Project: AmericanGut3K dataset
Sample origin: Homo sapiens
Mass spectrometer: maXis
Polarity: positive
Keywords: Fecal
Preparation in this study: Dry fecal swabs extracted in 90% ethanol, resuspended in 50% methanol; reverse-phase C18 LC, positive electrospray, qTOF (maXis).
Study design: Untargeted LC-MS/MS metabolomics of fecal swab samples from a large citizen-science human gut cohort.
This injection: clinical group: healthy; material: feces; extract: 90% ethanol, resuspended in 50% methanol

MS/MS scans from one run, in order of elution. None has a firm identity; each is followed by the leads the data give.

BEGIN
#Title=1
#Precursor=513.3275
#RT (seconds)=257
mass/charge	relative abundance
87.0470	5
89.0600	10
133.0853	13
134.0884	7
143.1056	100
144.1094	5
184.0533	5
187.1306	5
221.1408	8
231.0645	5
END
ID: Best ion formula, uncertain: C24H49O11+. Estimated probability 0.77.
Fragment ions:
  89.0600 = C4H9O2+
  133.0853 = C6H13O3+
  143.1056 = C8H15O2+
  231.0645 = C13H11O4+

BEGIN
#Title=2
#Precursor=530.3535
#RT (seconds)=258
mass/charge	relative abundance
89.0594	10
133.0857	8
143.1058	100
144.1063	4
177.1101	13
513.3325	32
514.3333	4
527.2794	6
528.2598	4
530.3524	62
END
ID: C24H52NO11+; most likely C24H48O11 as [M+NH4]+. No structure assigned. Class: Fatty Acyls. This scan alone may not settle the call. Estimated probability 0.92.
Fragment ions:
  89.0594 = C4H9O2+
  133.0857 = C6H13O3+
  143.1058 = C8H15O2+
  530.3524 = precursor
Structure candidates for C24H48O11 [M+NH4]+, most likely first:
  CCCCCC(=O)OCCOCCOCCOCCOCCOCCOCCOCCOCCO: 39%
  CCC(C)CC(=O)OCCOCCOCCOCCOCCOCCOCCOCCOCCO (in silico): 6%
  other: 55%

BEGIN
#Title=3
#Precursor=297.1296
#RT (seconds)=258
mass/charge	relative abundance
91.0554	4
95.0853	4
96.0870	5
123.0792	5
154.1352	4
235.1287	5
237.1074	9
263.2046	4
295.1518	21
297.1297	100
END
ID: The ion is C13H22NaO6+. This scan alone may not settle the call.

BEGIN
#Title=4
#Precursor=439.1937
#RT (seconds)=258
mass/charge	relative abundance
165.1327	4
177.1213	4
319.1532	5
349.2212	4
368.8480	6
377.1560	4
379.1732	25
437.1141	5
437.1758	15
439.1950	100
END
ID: Best ion formula, uncertain: C20H32NaO9+.

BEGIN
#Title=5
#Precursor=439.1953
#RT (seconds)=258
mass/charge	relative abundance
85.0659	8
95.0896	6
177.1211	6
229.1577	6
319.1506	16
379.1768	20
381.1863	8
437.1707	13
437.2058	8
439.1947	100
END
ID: Best ion formula, uncertain: C20H32NaO9+. This scan alone may not settle the call.

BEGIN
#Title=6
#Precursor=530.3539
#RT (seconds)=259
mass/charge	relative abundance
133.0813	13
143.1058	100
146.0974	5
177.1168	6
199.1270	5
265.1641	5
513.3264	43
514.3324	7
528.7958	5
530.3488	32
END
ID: C24H52NO11+; most likely C24H48O11 as [M+NH4]+. No structure assigned. Class: Fatty Acyls. This scan alone may not settle the call. Estimated probability 0.92.
Fragment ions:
  143.1058 = C8H15O2+
  265.1641 = C12H25O6+
  513.3264 = C24H49O11+ loss of NH3
  530.3488 = precursor
Structure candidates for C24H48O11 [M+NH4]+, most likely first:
  CCCCCC(=O)OCCOCCOCCOCCOCCOCCOCCOCCOCCO: 39%
  CCC(C)CC(=O)OCCOCCOCCOCCOCCOCCOCCOCCOCCO (in silico): 6%
  other: 55%

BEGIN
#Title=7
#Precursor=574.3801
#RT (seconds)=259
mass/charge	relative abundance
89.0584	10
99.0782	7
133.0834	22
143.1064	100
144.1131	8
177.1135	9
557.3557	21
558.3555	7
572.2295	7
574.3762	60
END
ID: The ion is C26H56NO12+. This scan alone may not settle the call. Estimated probability 0.94.
Fragment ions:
  143.1064 = C8H15O2+
  574.3762 = precursor

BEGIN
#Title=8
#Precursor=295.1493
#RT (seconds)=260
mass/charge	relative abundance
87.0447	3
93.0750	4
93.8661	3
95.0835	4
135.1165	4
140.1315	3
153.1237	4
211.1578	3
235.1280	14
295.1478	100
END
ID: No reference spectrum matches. No formula scored well. Precursor loses C2H4O2 to 235.1280. Fragments with one fitting formula: 135.1165 C10H15+, 87.0447 C4H7O2+.

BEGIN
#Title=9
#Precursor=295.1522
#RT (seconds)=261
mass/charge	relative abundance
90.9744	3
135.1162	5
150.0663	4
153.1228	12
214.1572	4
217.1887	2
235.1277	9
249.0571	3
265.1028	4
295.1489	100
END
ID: The ion is C14H24NaO5+. This scan alone may not settle the call.

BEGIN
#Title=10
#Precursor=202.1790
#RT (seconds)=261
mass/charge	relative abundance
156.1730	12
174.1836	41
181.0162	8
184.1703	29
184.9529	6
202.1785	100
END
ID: The ion is C11H24NO2+. This scan alone may not settle the call.

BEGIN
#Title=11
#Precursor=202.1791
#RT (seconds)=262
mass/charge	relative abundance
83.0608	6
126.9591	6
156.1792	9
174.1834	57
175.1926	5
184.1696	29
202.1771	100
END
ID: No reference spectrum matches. No formula scored well. Precursor loses CO to 174.1834.

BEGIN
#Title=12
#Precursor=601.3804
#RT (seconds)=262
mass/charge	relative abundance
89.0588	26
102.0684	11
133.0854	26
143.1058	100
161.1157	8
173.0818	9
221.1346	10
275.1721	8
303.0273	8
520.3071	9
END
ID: Best ion formula, uncertain: C28H57O13+. Estimated probability 0.63.
Fragment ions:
  89.0588 = C4H9O2+
  133.0854 = C6H13O3+
  143.1058 = C8H15O2+
Structure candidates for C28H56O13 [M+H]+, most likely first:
  CCC(C)(C)C(=O)OCCOCCOCCOCCOCCOCCOCCOCCOCCOCCOCCO: 7%
  CCCCCC(=O)OCCOCCOCCOCCOCCOCCOCCOCCOCCOCCOCCO: 3%
  other: 90%

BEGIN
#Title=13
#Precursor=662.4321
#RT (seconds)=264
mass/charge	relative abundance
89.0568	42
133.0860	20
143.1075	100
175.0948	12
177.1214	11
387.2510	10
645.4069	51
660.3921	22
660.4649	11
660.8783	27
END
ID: The ion is C30H64NO14+. This scan alone may not settle the call.

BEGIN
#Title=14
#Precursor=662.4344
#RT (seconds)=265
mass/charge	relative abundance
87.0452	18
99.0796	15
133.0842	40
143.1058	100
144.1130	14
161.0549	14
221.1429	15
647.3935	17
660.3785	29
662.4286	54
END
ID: Best ion formula, uncertain: C30H64NO14+. This scan alone may not settle the call.

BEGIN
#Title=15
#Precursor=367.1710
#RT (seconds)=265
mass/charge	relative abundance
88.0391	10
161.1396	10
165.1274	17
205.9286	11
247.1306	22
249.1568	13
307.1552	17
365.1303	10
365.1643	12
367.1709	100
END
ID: Best ion formula, uncertain: C17H28NaO7+. This scan alone may not settle the call.

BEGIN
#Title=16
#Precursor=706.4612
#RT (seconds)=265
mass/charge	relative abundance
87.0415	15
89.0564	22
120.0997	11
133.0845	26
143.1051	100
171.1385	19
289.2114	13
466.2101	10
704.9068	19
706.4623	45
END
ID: Best ion formula, uncertain: C32H68NO15+. This scan alone may not settle the call. Some main peaks are unassigned, so the spectrum may be mixed.

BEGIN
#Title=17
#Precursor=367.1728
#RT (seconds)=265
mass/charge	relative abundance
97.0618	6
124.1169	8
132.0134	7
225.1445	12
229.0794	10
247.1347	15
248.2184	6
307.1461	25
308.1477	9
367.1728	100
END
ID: Best ion formula, uncertain: C17H28NaO7+. This scan alone may not settle the call.

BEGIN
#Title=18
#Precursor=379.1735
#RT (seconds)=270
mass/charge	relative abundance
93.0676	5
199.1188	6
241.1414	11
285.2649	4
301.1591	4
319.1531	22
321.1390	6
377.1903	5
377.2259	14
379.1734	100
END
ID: Best ion formula, uncertain: C18H28NaO7+. This scan alone may not settle the call.

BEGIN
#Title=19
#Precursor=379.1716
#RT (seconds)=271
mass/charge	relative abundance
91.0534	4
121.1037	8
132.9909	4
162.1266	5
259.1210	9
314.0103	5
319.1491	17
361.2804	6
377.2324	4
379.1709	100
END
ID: The ion is C18H28NaO7+. This scan alone may not settle the call.

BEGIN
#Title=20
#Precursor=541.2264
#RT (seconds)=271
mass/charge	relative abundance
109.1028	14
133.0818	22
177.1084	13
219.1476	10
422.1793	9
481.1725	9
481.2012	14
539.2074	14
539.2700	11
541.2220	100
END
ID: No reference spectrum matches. No formula scored well.

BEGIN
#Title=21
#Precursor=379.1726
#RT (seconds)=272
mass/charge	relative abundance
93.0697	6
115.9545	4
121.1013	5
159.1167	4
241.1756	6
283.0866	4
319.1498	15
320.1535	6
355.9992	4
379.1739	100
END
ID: C18H28NaO7+; most likely C18H28O7 as [M+Na]+. No structure assigned.

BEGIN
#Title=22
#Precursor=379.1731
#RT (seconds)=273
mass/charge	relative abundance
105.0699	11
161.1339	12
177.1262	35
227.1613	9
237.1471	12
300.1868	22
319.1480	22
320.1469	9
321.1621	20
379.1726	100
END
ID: The ion is C18H28NaO7+. This scan alone may not settle the call.

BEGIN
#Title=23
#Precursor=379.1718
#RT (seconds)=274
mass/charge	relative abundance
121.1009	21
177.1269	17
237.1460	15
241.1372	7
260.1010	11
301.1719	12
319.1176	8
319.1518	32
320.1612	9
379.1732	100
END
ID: C18H28NaO7+; most likely C18H28O7 as [M+Na]+. No structure assigned. Class: Carboxylic acids and derivatives. This scan alone may not settle the call. Estimated probability 0.92.
Fragment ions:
  121.1009 = C9H13+
  177.1269 = C12H17O+
  237.1460 = C12H22NaO3+
  260.1010 = C13H17NaO4+•
  319.1518 = C16H24NaO5+ loss of C2H4O2
  320.1612 = C18H24O5+•
  379.1732 = precursor

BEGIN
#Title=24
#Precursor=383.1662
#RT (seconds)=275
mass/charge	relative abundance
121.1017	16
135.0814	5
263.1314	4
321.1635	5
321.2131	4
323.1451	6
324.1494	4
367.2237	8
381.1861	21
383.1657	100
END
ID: Best ion formula, uncertain: C17H28NaO8+. This scan alone may not settle the call.

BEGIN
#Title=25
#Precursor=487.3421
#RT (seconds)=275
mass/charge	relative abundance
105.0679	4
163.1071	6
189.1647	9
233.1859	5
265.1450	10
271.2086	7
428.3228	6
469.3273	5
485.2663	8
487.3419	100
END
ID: Best ion formula, uncertain: C30H47O5+. This scan alone may not settle the call.

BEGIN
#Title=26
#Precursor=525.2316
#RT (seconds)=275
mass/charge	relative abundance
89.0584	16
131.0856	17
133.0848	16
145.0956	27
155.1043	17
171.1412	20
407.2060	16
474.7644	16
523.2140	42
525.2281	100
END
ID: Best ion formula, uncertain: C24H38NaO11+. This scan alone may not settle the call.

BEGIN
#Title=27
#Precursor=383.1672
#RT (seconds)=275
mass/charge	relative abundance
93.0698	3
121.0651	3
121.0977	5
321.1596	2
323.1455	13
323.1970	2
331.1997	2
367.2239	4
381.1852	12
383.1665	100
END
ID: Best ion formula, uncertain: C17H28NaO8+.

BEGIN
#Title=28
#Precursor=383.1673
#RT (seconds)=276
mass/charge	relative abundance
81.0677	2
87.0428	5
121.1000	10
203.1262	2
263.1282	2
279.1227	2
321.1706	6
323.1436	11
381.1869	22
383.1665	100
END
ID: Best ion formula, uncertain: C17H28NaO8+.

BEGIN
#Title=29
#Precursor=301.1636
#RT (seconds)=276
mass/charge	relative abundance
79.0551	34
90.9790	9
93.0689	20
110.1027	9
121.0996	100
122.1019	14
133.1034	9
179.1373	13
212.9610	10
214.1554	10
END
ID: Best ion formula, uncertain: C15H25O6+. This scan alone may not settle the call. Some main peaks are unassigned, so the spectrum may be mixed.

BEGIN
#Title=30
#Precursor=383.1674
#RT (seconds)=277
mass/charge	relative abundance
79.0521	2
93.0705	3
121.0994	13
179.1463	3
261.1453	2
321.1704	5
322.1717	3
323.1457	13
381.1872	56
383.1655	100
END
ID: Best ion formula, uncertain: C17H28NaO8+. This scan alone may not settle the call.
